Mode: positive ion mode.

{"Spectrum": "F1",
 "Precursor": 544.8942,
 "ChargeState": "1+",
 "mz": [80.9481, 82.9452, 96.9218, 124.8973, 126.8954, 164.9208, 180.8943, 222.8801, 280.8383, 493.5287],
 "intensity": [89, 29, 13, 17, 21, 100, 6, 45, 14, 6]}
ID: Likely inorganic or metal-containing ion. Estimated probability 0.80. RT = 0.6 min

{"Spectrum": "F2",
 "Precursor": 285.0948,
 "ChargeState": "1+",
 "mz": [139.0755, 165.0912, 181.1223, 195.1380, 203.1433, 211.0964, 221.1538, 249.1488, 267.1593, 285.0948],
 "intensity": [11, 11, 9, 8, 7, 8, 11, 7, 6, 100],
 "assignment": ["C8H11O2+", "C10H13O2+", "", "", "", "C11H15O4+", "", "", "", "C11H18NaO7+ (precursor)"]}
ID: C11H18NaO7+; most likely C11H18O7 as [M+Na]+. No structure assigned. This ion alone may not settle the call. Estimated probability 0.93. RT = 5.8 min

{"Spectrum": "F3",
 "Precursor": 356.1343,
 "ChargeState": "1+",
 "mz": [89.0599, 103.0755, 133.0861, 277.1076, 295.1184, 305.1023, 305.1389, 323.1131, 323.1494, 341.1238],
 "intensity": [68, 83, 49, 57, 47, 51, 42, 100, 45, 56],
 "assignment": ["C4H9O2+", "C5H11O2+", "C6H13O3+", "C15H17O5+", "C15H19O6+", "", "", "", "", ""]}
ID: Best ion formula, uncertain: C16H22NO8+. A better scan would help confirm this. Estimated probability 0.74. RT = 4.0 min

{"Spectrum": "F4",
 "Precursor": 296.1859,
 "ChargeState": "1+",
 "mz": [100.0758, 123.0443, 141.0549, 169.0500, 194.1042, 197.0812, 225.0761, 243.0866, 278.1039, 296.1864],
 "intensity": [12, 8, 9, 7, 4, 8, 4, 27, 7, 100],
 "assignment": ["C5H10NO+", "C7H7O2+", "C7H9O3+", "C8H9O4+", "", "C10H13O4+", "", "", "", "C16H26NO4+ (precursor)"]}
ID: C16H26NO4+; most likely C16H25NO4 as [M+H]+. No structure assigned. A better scan would help confirm this. Estimated probability 0.74. RT = 1.6 min

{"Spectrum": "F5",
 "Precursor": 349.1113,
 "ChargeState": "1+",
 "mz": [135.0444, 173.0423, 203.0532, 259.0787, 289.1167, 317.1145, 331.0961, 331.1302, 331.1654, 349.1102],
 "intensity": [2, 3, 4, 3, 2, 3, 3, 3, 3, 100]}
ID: Best ion formula, uncertain: C12H22NaO10+. A better scan would help confirm this. RT = 0.8 min

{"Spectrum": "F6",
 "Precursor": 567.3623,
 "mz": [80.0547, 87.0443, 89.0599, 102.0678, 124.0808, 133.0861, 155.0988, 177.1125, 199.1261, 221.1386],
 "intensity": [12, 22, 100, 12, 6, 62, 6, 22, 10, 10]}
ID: Fragments with one fitting formula: 133.0861 C6H13O3+, 89.0599 C4H9O2+, 87.0443 C4H7O2+. Possible markers: 133.0861 (polyethylene glycol unit), 89.0599 (polyethylene glycol unit). RT = 6.5 min

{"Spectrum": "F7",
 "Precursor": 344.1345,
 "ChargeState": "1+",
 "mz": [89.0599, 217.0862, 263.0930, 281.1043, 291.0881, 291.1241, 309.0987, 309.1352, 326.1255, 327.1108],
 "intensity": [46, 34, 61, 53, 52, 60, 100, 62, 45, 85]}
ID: C15H22NO8+; most likely C15H18O8 as [M+NH4]+. No structure assigned. RT = 2.3 min

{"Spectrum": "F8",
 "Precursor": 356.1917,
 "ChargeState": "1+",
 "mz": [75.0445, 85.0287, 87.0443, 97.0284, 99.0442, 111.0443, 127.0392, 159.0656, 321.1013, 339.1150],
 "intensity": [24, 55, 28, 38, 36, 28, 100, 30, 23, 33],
 "assignment": ["C3H7O2+", "C4H5O2+", "C4H7O2+", "C5H5O2+", "C5H7O2+", "C6H7O2+", "C6H7O3+", "C7H11O4+", "", ""]}
ID: C14H30NO9+; most likely C14H26O9 as [M+NH4]+. No structure assigned. Estimated probability 0.88. RT = 0.8 min

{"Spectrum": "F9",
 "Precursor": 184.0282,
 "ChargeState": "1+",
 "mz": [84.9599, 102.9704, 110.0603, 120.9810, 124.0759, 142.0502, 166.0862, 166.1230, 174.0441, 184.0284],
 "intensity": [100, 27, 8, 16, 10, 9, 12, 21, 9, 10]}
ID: Unassigned. RT = 1.4 min

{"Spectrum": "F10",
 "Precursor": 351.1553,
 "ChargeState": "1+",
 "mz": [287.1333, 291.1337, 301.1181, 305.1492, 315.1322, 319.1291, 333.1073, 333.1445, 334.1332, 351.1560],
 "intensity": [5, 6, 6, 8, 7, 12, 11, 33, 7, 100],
 "assignment": ["", "C15H19N2O4+", "C16H17N2O4+", "C16H21N2O4+", "", "C16H19N2O5+", "", "C17H21N2O5+", "", "C17H23N2O6+ (precursor)"]}
ID: Best ion formula, uncertain: C17H23N2O6+. Estimated probability 0.85. RT = 3.2 min

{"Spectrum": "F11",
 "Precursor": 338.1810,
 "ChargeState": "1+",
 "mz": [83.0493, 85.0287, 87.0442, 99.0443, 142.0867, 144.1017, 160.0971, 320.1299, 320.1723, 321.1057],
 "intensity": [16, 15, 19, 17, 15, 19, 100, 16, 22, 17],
 "assignment": ["C5H7O+", "C4H5O2+", "C4H7O2+", "C5H7O2+", "C7H12NO2+", "C7H14NO2+", "C7H14NO3+", "", "", ""]}
ID: C14H28NO8+; most likely C14H27NO8 as [M+H]+. No structure assigned. Class: Organooxygen compounds. Estimated probability 0.90. RT = 0.9 min

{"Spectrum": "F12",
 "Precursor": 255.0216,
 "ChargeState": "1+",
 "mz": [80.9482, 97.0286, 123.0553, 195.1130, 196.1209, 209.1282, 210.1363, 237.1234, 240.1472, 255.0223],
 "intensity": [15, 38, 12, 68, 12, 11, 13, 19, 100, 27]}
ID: Unknown. RT = 0.7 min

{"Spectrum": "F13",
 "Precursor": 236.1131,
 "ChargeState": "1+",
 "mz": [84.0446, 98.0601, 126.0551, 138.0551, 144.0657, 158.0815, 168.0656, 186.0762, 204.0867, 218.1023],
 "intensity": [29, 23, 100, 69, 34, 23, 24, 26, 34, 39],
 "assignment": ["C4H6NO+", "C5H8NO+", "C6H8NO2+", "C7H8NO2+", "C6H10NO3+", "C7H12NO3+", "C8H10NO3+", "C8H12NO4+", "C8H14NO5+", "C9H16NO5+"]}
ID: [M+H]+ of C9H17NO6; probably Methyl 2-acetamido-2-deoxy-glucopyranoside, COC1OC(CO)C(O)C(O)C1NC(C)=O or a near isomer. Estimated probability 0.76. RT = 0.9 min

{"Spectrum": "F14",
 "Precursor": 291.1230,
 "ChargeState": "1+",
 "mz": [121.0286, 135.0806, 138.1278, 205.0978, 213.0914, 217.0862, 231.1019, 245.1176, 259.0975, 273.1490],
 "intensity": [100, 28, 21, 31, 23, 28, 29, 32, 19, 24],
 "assignment": ["C7H5O2+", "C9H11O+", "", "", "C14H13O2+", "C13H13O3+", "C14H15O3+", "C15H17O3+", "C15H15O4+", ""]}
ID: C16H19O5+; most likely C16H18O5 as [M+H]+. No structure assigned. Estimated probability 0.87. RT = 7.0 min

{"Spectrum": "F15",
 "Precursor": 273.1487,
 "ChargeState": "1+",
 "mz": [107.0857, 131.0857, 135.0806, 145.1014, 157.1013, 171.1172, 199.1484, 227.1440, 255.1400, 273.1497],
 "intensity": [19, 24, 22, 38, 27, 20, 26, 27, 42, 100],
 "assignment": ["C8H11+", "C10H11+", "C9H11O+", "C11H13+", "C12H13+", "C13H15+", "C15H19+", "C16H19O+", "", "C17H21O3+ (precursor)"]}
ID: Ion formula C17H21O3+; adduct and structure open. Estimated probability 1.00. RT = 6.6 min

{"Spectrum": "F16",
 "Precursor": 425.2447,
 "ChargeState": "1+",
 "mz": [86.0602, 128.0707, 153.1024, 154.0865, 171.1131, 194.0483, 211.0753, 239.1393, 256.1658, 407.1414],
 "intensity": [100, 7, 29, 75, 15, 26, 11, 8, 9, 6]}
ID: Fragments with one fitting formula: 171.1131 C8H15N2O2+, 154.0865 C8H12NO2+, 153.1024 C8H13N2O+, 128.0707 C6H10NO2+, 86.0602 C4H8NO+. Formula candidates: C25H33N2O4+ (score 0.18, explains 68%). RT = 3.4 min

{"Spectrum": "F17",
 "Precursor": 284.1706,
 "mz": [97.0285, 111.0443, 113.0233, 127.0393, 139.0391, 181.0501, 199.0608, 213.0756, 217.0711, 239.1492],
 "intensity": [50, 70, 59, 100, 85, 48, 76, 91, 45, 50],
 "assignment": ["C5H5O2+", "C6H7O2+", "C5H5O3+", "C6H7O3+", "C7H7O3+", "", "", "", "", "C10H23O6+"]}
ID: Best ion formula, uncertain: C11H26NO7+. This ion alone may not settle the call. Estimated probability 0.74. RT = 0.9 min

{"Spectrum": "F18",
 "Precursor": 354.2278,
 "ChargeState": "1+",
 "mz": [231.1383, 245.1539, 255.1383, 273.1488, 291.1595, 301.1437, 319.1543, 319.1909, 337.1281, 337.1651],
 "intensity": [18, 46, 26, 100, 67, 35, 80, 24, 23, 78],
 "assignment": ["", "C16H21O2+", "C17H19O2+", "C17H21O3+", "C17H23O4+", "", "", "C19H27O4+", "", ""]}
ID: C19H32NO5+; most likely C19H28O5 as [M+NH4]+. No structure assigned. Estimated probability 0.75. RT = 6.6 min

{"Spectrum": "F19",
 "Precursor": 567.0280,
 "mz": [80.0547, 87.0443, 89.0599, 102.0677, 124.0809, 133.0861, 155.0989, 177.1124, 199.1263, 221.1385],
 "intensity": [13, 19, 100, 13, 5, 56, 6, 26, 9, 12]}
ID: Fragments with one fitting formula: 133.0861 C6H13O3+, 89.0599 C4H9O2+, 87.0443 C4H7O2+. Possible markers: 133.0861 (polyethylene glycol unit), 89.0599 (polyethylene glycol unit). RT = 6.5 min

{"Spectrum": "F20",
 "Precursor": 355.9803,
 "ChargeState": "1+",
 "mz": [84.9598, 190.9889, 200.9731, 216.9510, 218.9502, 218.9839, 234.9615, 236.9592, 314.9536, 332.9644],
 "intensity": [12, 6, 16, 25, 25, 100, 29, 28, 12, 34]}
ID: Likely inorganic or metal-containing ion. Estimated probability 0.80. RT = 0.6 min

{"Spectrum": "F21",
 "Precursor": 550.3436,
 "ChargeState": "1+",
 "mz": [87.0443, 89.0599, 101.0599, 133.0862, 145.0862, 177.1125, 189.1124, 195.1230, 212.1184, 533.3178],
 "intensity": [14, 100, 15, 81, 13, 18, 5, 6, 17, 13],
 "assignment": ["C4H7O2+", "C4H9O2+", "C5H9O2+", "C6H13O3+", "C7H13O3+", "C8H17O4+", "C9H17O4+", "C8H19O5+", "", "C23H49O13+"]}
ID: Tentatively OCCOCCOCCOCC(COCCOCCO)(COCCOCCO)COCCOCCO or a related isomer (C23H48O13, [M+NH4]+). Estimated probability 0.51. RT = 4.1 min

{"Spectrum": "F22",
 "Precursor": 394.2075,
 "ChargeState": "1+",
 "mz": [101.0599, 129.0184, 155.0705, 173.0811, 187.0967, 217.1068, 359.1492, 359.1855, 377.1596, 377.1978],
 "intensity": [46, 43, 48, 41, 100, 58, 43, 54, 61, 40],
 "assignment": ["C5H9O2+", "C5H5O4+", "C8H11O3+", "C8H13O4+", "C9H15O4+", "C10H17O5+", "", "", "", ""]}
ID: Best ion formula, uncertain: C17H32NO9+. This ion alone may not settle the call. Estimated probability 0.71. RT = 7.1 min

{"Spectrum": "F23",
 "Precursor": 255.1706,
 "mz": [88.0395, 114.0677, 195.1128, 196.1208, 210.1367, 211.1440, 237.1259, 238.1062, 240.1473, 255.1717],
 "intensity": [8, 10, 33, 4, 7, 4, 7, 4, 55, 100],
 "assignment": ["C3H6NO2+", "", "C10H15N2O2+", "", "C11H18N2O2+•", "C11H19N2O2+", "", "", "C12H20N2O3+•", "C13H23N2O3+ (precursor)"]}
ID: Best ion formula, uncertain: C13H23N2O3+. Estimated probability 0.52. RT = 2.0 min

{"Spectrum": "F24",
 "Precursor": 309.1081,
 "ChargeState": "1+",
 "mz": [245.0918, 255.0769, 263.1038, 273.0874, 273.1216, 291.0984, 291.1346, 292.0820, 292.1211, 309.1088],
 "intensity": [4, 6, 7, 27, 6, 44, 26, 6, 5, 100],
 "assignment": ["C13H13N2O3+", "C14H11N2O3+", "C13H15N2O4+", "C14H13N2O4+", "", "C14H15N2O5+", "", "C14H14NO6+", "", "C14H17N2O6+ (precursor)"]}
ID: C14H17N2O6+; most likely C14H16N2O6 as [M+H]+. No structure assigned. Estimated probability 0.85. RT = 1.4 min

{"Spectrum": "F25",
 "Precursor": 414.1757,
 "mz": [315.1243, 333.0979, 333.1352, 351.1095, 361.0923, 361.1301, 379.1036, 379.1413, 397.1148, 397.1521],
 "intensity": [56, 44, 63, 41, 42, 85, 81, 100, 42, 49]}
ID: C19H28NO9+; most likely C19H24O9 as [M+NH4]+. No structure assigned. RT = 3.4 min

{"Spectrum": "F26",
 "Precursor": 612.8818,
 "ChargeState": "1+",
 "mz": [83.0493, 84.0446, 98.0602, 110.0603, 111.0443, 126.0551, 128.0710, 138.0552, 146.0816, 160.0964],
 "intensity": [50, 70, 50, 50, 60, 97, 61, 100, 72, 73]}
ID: Likely inorganic or metal-containing ion. A better scan would help confirm this. Estimated probability 0.78. RT = 0.6 min

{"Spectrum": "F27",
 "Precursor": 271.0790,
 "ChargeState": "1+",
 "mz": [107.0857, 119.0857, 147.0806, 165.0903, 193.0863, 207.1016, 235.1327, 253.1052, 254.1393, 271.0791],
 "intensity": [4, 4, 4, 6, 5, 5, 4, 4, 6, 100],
 "assignment": ["C8H11+", "C9H11+", "", "", "", "", "", "", "", "C10H16NaO7+ (precursor)"]}
ID: C10H16NaO7+; most likely C10H16O7 as [M+Na]+. No structure assigned. This ion alone may not settle the call. Estimated probability 0.91. RT = 4.5 min

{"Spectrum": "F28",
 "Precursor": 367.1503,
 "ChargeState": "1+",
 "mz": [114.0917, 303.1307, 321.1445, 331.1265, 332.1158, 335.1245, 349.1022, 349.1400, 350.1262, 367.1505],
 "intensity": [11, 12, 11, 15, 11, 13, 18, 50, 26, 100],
 "assignment": ["C6H12NO+", "C13H21NO7+•", "C16H21N2O5+", "", "", "C16H19N2O6+", "", "C17H21N2O6+", "", "C17H23N2O7+ (precursor)"]}
ID: Tentatively Tryptophan 2-C-mannoside, NC(Cc1c(C2OC(CO)C(O)C(O)C2O)[nH]c2ccccc12)C(=O)O (C17H22N2O7, [M+H]+). A better scan would help confirm this. Estimated probability 0.56. RT = 2.6 min.
Possible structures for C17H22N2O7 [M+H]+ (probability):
Tryptophan 2-C-mannoside, NC(Cc1c(C2OC(CO)C(O)C(O)C2O)[nH]c2ccccc12)C(=O)O, p=0.56
O=C(O)C1Cc2c([nH]c3ccccc23)C(C(O)C(O)C(O)C(O)CO)N1, p=0.09
1-beta-D-Glucopyranosyl-L-tryptophan, NC(Cc1cn(C2OC(CO)C(O)C(O)C2O)c2ccccc12)C(=O)O, p=0.05
not listed, p=0.30

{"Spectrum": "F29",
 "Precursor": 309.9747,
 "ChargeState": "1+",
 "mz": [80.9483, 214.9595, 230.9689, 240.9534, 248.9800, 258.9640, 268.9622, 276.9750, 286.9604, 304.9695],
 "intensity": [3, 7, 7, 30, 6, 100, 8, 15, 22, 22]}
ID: Likely inorganic or metal-containing ion. Estimated probability 0.80. RT = 0.6 min

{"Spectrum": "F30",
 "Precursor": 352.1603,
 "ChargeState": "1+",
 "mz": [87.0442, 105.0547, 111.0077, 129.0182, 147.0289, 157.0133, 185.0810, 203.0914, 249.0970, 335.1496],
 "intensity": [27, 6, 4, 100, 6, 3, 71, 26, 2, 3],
 "assignment": ["C4H7O2+", "C4H9O3+", "C5H3O3+", "C5H5O4+", "C5H7O5+", "", "C9H13O4+", "C9H15O5+", "", ""]}
ID: Tentatively CCCCOC(=O)COC(=O)C(O)(CC(=O)OC)CC(=O)OC or a related isomer (C14H22O9, [M+NH4]+). Estimated probability 0.51. RT = 5.7 min

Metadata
Source given for the study: environmental samples
Instrument: Q Exactive
Study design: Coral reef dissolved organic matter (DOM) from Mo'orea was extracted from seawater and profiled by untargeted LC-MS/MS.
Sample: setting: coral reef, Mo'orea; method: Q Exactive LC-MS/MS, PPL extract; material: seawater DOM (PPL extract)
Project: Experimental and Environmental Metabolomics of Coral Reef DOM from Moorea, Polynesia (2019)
